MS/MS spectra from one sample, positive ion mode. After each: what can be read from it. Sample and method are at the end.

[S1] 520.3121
(133.101,0.183)
(147.117,0.231) "C11H15+"
(203.178,0.711) "C15H23+"
(261.222,0.155) "C18H29O+"
(263.201,0.401) "C17H27O2+"
(323.223,0.498) "C19H31O4+"
(383.243,0.692) "C21H35O6+"
(441.288,0.154)
(443.265,1.000) "C23H39O8+ loss of C2H7NO2"
(444.268,0.182)
Best ion formula, uncertain: C25H46NO10+. A better scan would help confirm this. tR 5.9 min.

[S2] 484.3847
(89.060,0.439) "C4H9O2+"
(133.086,0.277)
(141.163,0.094) "C10H21+"
(177.112,0.137)
(327.201,0.662) "C14H31O8+"
(328.204,0.147)
(467.357,0.936) "C24H51O8+ loss of NH3"
(468.361,0.279)
(469.366,0.072)
(484.384,1.000) "precursor"
[M+NH4]+ of C24H50O8; a weak lead is CCCCCCCCCCOCCOCCOCCOCCOCCOCCOCCO or something close to it. Likely class: Organooxygen compounds. tR 6.0 min.
Chance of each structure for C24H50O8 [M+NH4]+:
  CCCCCCCCCCOCCOCCOCCOCCOCCOCCOCCO 58%
  CC(C)CCCCCCCOCCOCCOCCOCCOCCOCCOCCO 6%
  not listed 36%

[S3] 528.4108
(89.059,0.417) "C4H9O2+"
(133.086,0.375)
(177.114,0.155)
(371.227,0.391) "C16H35O9+"
(405.219,0.157)
(511.383,0.712) "C26H55O9+ loss of NH3"
(512.385,0.232)
(525.268,0.827)
(526.269,0.318)
(528.411,1.000) "precursor"
Ion C26H58NO9+, likely [M+NH4]+ of C26H54O9; structure open. Likely class: Organooxygen compounds. tR 6.0 min.
Chance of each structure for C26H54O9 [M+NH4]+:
  CCCCCCCCCCOCCOCCOCCOCCOCCOCCOCCOCCO 45%
  CC(C)CCCCCCCOCCOCCOCCOCCOCCOCCOCCOCCO 5%
  CCCCCC(CCC)COCCOCCOCCOCCOCCOCCOCCOCCO 4%
  not listed 46%

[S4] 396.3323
(89.059,0.390) "C4H9O2+"
(133.086,0.436)
(151.095,0.065)
(177.112,0.203)
(239.149,0.928) "C10H23O6+"
(240.150,0.132)
(296.302,0.092)
(379.304,1.000) "C20H43O6+ loss of NH3"
(380.308,0.230)
(396.329,0.059) "precursor"
[M+NH4]+ of C20H42O6; a weak lead is 2-[2-[2-[2-(2-decoxyethoxy)ethoxy]ethoxy]ethoxy]ethanol, CCCCCCCCCCOCCOCCOCCOCCOCCO or something close to it. Likely class: Organooxygen compounds. tR 6.0 min.
Chance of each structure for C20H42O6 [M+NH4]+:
  2-[2-[2-[2-(2-decoxyethoxy)ethoxy]ethoxy]ethoxy]ethanol, CCCCCCCCCCOCCOCCOCCOCCOCCO 54%
  CCCCC(C)CCCCOCCOCCOCCOCCOCCO 6%
  CCCCCC(CCC)COCCOCCOCCOCCOCCO 4%
  not listed 36%

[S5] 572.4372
(85.101,0.050) "C6H13+"
(89.060,0.408) "C4H9O2+"
(131.070,0.044) "C6H11O3+"
(133.087,0.312)
(177.113,0.192)
(221.137,0.040) "C10H21O5+"
(415.253,0.171) "C18H39O10+"
(555.411,0.265) "C28H59O10+ loss of NH3"
(556.412,0.119)
(572.436,1.000) "precursor"
[M+NH4]+ of C28H58O10; a weak lead is CCCCCCCCCCOCCOCCOCCOCCOCCOCCOCCOCCOCCO or something close to it. tR 6.0 min.
Chance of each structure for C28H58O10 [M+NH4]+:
  CCCCCCCCCCOCCOCCOCCOCCOCCOCCOCCOCCOCCO 38%
  not listed 62%

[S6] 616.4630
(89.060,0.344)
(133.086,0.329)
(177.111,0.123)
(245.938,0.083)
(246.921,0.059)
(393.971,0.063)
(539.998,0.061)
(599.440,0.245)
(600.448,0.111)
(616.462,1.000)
Ion C30H66NO11+, likely [M+NH4]+ of C30H62O11; structure open. tR 6.0 min.

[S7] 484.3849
(89.060,0.432) "C4H9O2+"
(133.087,0.390)
(141.162,0.063)
(177.112,0.186)
(221.137,0.069) "C10H21O5+"
(327.200,0.651) "C14H31O8+"
(328.203,0.094)
(467.357,1.000) "C24H51O8+ loss of NH3"
(468.361,0.299)
(484.384,0.798) "precursor"
[M+NH4]+ of C24H50O8; a weak lead is CCCCCCCCCCOCCOCCOCCOCCOCCOCCOCCO or something close to it. Likely class: Organooxygen compounds. tR 6.0 min.
Chance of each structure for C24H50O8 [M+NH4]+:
  CCCCCCCCCCOCCOCCOCCOCCOCCOCCOCCO 58%
  CC(C)CCCCCCCOCCOCCOCCOCCOCCOCCOCCO 6%
  not listed 36%

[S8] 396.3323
(85.102,0.066) "C6H13+"
(89.060,0.438) "C4H9O2+"
(133.087,0.406)
(151.098,0.059)
(177.112,0.093)
(239.149,1.000) "C10H23O6+"
(240.152,0.068)
(379.306,0.842) "C20H43O6+ loss of NH3"
(380.307,0.197)
(396.336,0.075)
[M+NH4]+ of C20H42O6; a weak lead is 2-[2-[2-[2-(2-decoxyethoxy)ethoxy]ethoxy]ethoxy]ethanol, CCCCCCCCCCOCCOCCOCCOCCOCCO or something close to it. Likely class: Organooxygen compounds. tR 6.0 min.
Chance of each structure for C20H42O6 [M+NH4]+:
  2-[2-[2-[2-(2-decoxyethoxy)ethoxy]ethoxy]ethoxy]ethanol, CCCCCCCCCCOCCOCCOCCOCCOCCO 55%
  CCCCC(C)CCCCOCCOCCOCCOCCOCCO 6%
  CCCCCC(CCC)COCCOCCOCCOCCOCCO 4%
  not listed 35%

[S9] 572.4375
(85.102,0.072)
(89.060,0.290) "C4H9O2+"
(133.087,0.317)
(141.163,0.051) "C10H21+"
(177.113,0.181)
(415.249,0.165)
(416.262,0.051)
(555.410,0.500) "C28H59O10+ loss of NH3"
(556.412,0.176)
(572.438,1.000) "precursor"
[M+NH4]+ of C28H58O10; a weak lead is CCCCCCCCCCOCCOCCOCCOCCOCCOCCOCCOCCOCCO or something close to it. Likely class: Organooxygen compounds. tR 6.0 min.
Chance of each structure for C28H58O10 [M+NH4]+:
  CCCCCCCCCCOCCOCCOCCOCCOCCOCCOCCOCCOCCO 52%
  CC(C)CCCCCCCOCCOCCOCCOCCOCCOCCOCCOCCOCCO 4%
  not listed 44%

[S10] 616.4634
(89.060,0.331) "C4H9O2+"
(133.086,0.235)
(134.088,0.064)
(177.113,0.142)
(331.953,0.047)
(459.281,0.050) "C20H43O11+"
(540.006,0.067)
(599.433,0.223) "C30H63O11+ loss of NH3"
(600.437,0.101)
(616.462,1.000) "precursor"
Ion C30H66NO11+, likely [M+NH4]+ of C30H62O11; structure open. tR 6.0 min.
Chance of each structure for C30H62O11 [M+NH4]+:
  CCCCCCCCCCOCCOCCOCCOCCOCCOCCOCCOCCOCCOCCO 19%
  not listed 81%

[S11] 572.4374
(85.101,0.074) "C6H13+"
(89.059,0.329) "C4H9O2+"
(133.086,0.390)
(177.114,0.077)
(265.164,0.035) "C12H25O6+"
(415.254,0.092) "C18H39O10+"
(416.260,0.028)
(555.415,0.373)
(556.410,0.097)
(572.438,1.000) "precursor"
[M+NH4]+ of C28H58O10; a weak lead is CCCCCCCCCCOCCOCCOCCOCCOCCOCCOCCOCCOCCO or something close to it. tR 6.0 min.
Chance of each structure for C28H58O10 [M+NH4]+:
  CCCCCCCCCCOCCOCCOCCOCCOCCOCCOCCOCCOCCO 38%
  not listed 62%

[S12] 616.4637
(89.060,0.290) "C4H9O2+"
(133.085,0.289)
(177.114,0.106)
(227.927,0.070)
(393.969,0.068)
(459.278,0.113) "C20H43O11+"
(541.309,0.070)
(599.435,0.230) "C30H63O11+ loss of NH3"
(600.441,0.076)
(616.464,1.000) "precursor"
Best ion formula, uncertain: C30H66NO11+. tR 6.0 min.

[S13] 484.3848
(89.060,0.339) "C4H9O2+"
(133.086,0.387)
(177.113,0.173)
(221.138,0.069) "C10H21O5+"
(229.216,0.083) "C14H29O2+"
(273.243,0.073)
(327.200,0.499) "C14H31O8+"
(467.358,1.000) "C24H51O8+ loss of NH3"
(468.363,0.348)
(484.386,0.870) "precursor"
[M+NH4]+ of C24H50O8; a weak lead is CCCCCCCCCCOCCOCCOCCOCCOCCOCCOCCO or something close to it. tR 6.0 min.
Chance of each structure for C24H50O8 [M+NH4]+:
  CCCCCCCCCCOCCOCCOCCOCCOCCOCCOCCO 58%
  CC(C)CCCCCCCOCCOCCOCCOCCOCCOCCOCCO 6%
  not listed 36%

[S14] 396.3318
(89.060,0.399) "C4H9O2+"
(133.087,0.229)
(141.164,0.054) "C10H21+"
(177.115,0.132)
(195.121,0.073)
(239.150,0.817) "C10H23O6+"
(240.153,0.111)
(296.298,0.052)
(379.305,1.000) "C20H43O6+ loss of NH3"
(380.307,0.206)
[M+NH4]+ of C20H42O6; a weak lead is 2-[2-[2-[2-(2-decoxyethoxy)ethoxy]ethoxy]ethoxy]ethanol, CCCCCCCCCCOCCOCCOCCOCCOCCO or something close to it. Likely class: Organooxygen compounds. tR 6.0 min.
Chance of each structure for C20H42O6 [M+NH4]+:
  2-[2-[2-[2-(2-decoxyethoxy)ethoxy]ethoxy]ethoxy]ethanol, CCCCCCCCCCOCCOCCOCCOCCOCCO 53%
  CCCCC(C)CCCCOCCOCCOCCOCCOCCO 6%
  CCCCCC(CCC)COCCOCCOCCOCCOCCO 4%
  not listed 37%

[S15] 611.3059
(177.112,0.056)
(229.195,0.086) "C17H25+"
(369.238,0.078) "C22H34NaO3+"
(491.259,0.157) "C25H40NaO8+"
(549.295,0.084)
(550.305,0.069)
(551.286,0.212) "C29H43O10+ loss of H5NaO2"
(552.287,0.058)
(609.323,0.441)
(611.306,1.000) "precursor"
Best ion formula, uncertain: C29H48NaO12+. A better scan would help confirm this. tR 6.0 min.

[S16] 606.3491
(135.116,0.266) "C10H15+"
(173.134,0.337)
(187.148,0.361) "C14H19+"
(229.197,1.000)
(289.223,0.255)
(349.239,0.277)
(489.286,0.322) "C28H41O7+"
(527.324,0.382) "C28H47O9+ loss of CH5NO3"
(529.306,0.527)
(530.304,0.245) "C27H46O10+•"
Best ion formula, uncertain: C29H52NO12+. A better scan would help confirm this. tR 6.0 min.

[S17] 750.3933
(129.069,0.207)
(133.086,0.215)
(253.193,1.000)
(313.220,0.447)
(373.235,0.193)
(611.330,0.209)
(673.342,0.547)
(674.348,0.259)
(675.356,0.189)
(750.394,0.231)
Low-mass fragments fit 129.069 C10H9+. tR 6.0 min.

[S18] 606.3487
(135.117,0.223) "C10H15+"
(145.100,0.382) "C11H13+"
(147.117,0.277) "C11H15+"
(173.131,0.360)
(229.196,0.689) "C17H25+"
(349.239,0.429)
(409.262,0.318) "C26H35NO3+•"
(469.281,0.455)
(529.301,1.000) "C27H45O10+ loss of C2H7NO2"
(603.409,0.420)
Best ion formula, uncertain: C29H52NO12+. A better scan would help confirm this. tR 6.0 min.

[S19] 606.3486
(147.116,0.238) "C11H15+"
(187.149,0.237)
(229.196,0.964) "C17H25+"
(289.217,0.384) "C19H29O2+"
(349.238,0.341) "C21H33O4+"
(409.261,0.308) "C26H35NO3+•"
(469.278,0.476) "C25H41O8+"
(529.298,1.000) "C27H45O10+ loss of C2H7NO2"
(530.307,0.323) "C27H46O10+•"
(603.408,0.215)
Best ion formula, uncertain: C29H52NO12+. A better scan would help confirm this. tR 6.0 min.

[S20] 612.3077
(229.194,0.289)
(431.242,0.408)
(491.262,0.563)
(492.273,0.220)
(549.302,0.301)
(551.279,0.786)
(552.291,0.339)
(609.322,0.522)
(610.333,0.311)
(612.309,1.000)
Best ion formula, uncertain: C29H48NaO12+. What was isolated is the M+1 isotope of that ion. tR 6.0 min.

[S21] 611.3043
(135.118,0.053)
(229.195,0.059) "C17H25+"
(371.222,0.050)
(431.240,0.074) "C23H36NaO6+"
(491.263,0.105)
(549.305,0.074) "C28H46NaO9+ loss of CH2O3"
(551.281,0.164) "C27H44NaO10+ loss of C2H4O2"
(552.287,0.097) "C27H45NaO10+•"
(609.327,0.198)
(611.302,1.000) "precursor"
Best ion formula, uncertain: C29H48NaO12+. A better scan would help confirm this. tR 6.1 min.

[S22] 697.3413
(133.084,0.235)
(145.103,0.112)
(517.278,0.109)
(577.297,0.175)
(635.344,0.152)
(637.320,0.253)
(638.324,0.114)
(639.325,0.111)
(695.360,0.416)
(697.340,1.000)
Best ion formula, uncertain: C33H54NaO14+. A better scan would help confirm this. tR 6.1 min.

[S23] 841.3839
(279.206,0.144) "C16H27N2O2+"
(339.227,0.146)
(541.266,0.111)
(599.314,0.121)
(721.355,0.153)
(779.389,0.122)
(781.361,0.262) "C39H50N8NaO8+ loss of C2H4O2"
(782.356,0.140) "C40H51N6NaO9+•"
(839.398,0.389)
(841.384,1.000) "precursor"
Best ion formula, uncertain: C41H54N8NaO10+. A better scan would help confirm this. tR 6.1 min.

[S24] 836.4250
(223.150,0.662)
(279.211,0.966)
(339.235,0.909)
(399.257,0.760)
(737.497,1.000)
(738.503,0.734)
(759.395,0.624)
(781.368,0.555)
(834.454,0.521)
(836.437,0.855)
Best ion formula, uncertain: C39H66NO18+. Another ion of the same compound would help confirm this. tR 6.1 min.

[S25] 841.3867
(279.210,0.111) "C21H27+"
(280.214,0.069)
(339.242,0.070)
(599.322,0.061)
(721.345,0.121)
(781.358,0.110) "C39H50N8NaO8+ loss of C2H4O2"
(782.364,0.070) "C40H51N6NaO9+•"
(837.412,0.076)
(839.399,0.344)
(841.385,1.000) "precursor"
Best ion formula, uncertain: C41H54N8NaO10+. A better scan would help confirm this. tR 6.1 min.

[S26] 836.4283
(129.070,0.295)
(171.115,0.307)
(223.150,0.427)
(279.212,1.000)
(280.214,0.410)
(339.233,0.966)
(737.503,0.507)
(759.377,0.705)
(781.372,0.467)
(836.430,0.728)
Low-mass fragments fit 129.070 C10H9+. tR 6.1 min.

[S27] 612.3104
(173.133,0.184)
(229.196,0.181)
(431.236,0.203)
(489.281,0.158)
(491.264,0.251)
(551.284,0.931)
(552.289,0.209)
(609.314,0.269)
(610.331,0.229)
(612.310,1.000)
Not annotated. tR 6.1 min.

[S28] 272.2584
(90.091,0.206) "C4H12NO+"
(121.109,0.087)
(139.076,0.073)
(212.211,0.069)
(212.235,0.121)
(217.195,0.056)
(230.247,1.000) "C14H32NO+ loss of C2H2O"
(231.256,0.185)
(232.260,0.097)
(272.258,0.770) "precursor"
Ion C16H34NO2+, likely [M+H]+ of C16H33NO2; structure open. A better scan would help confirm this. tR 6.1 min.

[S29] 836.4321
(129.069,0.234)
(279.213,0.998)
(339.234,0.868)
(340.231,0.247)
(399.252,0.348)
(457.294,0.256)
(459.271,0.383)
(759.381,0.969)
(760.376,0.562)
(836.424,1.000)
Low-mass fragments fit 129.069 C10H9+. tR 6.1 min.

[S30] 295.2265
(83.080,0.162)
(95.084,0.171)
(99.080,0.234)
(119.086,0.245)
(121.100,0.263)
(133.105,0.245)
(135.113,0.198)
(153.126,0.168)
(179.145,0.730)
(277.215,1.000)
Ion formula C18H31O3+; adduct and structure open. Much of the strong signal is not assigned to this ion. tR 6.1 min.

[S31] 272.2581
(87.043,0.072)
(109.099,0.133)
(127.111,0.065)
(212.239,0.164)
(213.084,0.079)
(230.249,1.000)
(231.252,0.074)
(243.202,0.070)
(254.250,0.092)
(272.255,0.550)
Low-mass fragments fit 87.043 C4H7O2+. tR 6.1 min.

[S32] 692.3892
(173.133,0.424) "C13H17+"
(185.132,0.480) "C14H17+"
(255.215,0.790)
(375.254,0.509) "C23H35O4+"
(435.269,0.427)
(555.319,0.399)
(575.322,0.459) "C32H47O9+"
(615.341,1.000)
(635.349,0.602) "C30H53NO13+•"
(692.389,0.655) "precursor"
Best ion formula, uncertain: C33H58NO14+. A better scan would help confirm this. tR 6.1 min.

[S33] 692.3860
(89.061,0.485) "C4H9O2+"
(199.146,0.398)
(255.211,0.985) "C19H27+"
(315.229,0.359) "C21H31O2+"
(375.254,0.478)
(435.281,0.370)
(555.320,0.479) "C32H45NO7+•"
(615.339,1.000) "C31H51O12+ loss of C2H7NO2"
(616.339,0.528)
(692.383,0.504) "precursor"
Best ion formula, uncertain: C33H58NO14+. A better scan would help confirm this. tR 6.1 min.

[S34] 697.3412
(89.061,0.090)
(133.086,0.119)
(177.111,0.079)
(255.211,0.067) "C19H27+"
(517.275,0.086) "C27H42NaO8+"
(577.296,0.138)
(637.319,0.175) "C31H50NaO12+ loss of C2H4O2"
(694.771,0.104)
(695.363,0.243)
(697.340,1.000) "precursor"
Best ion formula, uncertain: C33H54NaO14+. A better scan would help confirm this. tR 6.2 min.

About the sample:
Organism or sample type: Homo sapiens
MS platform: maXis
Study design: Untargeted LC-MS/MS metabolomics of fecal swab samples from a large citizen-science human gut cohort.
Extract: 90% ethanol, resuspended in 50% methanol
Material: feces
Clinical group: healthy
Study: AmericanGut3K dataset
Repository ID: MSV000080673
